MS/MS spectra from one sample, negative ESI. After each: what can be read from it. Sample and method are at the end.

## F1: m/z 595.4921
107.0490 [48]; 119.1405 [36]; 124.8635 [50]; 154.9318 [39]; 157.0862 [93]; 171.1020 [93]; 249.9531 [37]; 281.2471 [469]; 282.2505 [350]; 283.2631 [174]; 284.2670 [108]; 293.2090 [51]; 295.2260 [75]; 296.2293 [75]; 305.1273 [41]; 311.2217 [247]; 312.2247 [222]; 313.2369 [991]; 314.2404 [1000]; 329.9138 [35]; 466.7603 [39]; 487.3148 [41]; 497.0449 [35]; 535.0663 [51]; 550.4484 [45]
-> Tentative composition C36H67O6-. Eluted at 260 s. Energy setting: 35.
Assigned peaks: 107.0490 C7H7O- | 157.0862 C8H13O3- | 171.1020 C9H15O3- | 281.2471 C18H33O2- | 283.2631 C18H35O2- | 293.2090 C18H29O3- | 295.2260 C18H31O3- | 311.2217 C18H31O4- | 313.2369 C18H33O4-

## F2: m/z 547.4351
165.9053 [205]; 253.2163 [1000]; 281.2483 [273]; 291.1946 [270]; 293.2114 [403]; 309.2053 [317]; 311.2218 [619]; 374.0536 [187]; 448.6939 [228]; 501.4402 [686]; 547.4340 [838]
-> Ion C32H60NaO5-, likely [M+Na-2H]- of C32H62O5; structure open. Another ion of the same compound would help confirm this. Eluted at 260 s. Energy setting: 35.
Assigned peaks: 281.2483 C18H33O2- | 547.4340 C32H60NaO5- (precursor)

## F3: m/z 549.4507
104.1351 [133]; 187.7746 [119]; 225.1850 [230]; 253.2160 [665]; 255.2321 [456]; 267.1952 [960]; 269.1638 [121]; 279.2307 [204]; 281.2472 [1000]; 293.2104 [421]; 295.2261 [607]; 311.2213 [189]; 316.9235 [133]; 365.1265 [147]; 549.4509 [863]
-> Tentative composition C34H61O5-. Eluted at 260 s. Energy setting: 35.
Assigned peaks: 225.1850 C14H25O2- | 253.2160 C16H29O2- | 255.2321 C16H31O2- | 267.1952 C16H27O3- | 279.2307 C18H31O2- | 281.2472 C18H33O2- | 293.2104 C18H29O3- | 295.2261 C18H31O3- | 311.2213 C18H31O4- | 549.4509 C34H61O5- (precursor)

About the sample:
Source: Homo sapiens
Mass spectrometer: Obitrap ID-X Tribrid
Decomposition stage: Skeletonised
Method: HILIC, negative ESI, metabolomics
Material: tibial bone
Clinical group: deceased body donor
Time: 872 days post-mortem
Title: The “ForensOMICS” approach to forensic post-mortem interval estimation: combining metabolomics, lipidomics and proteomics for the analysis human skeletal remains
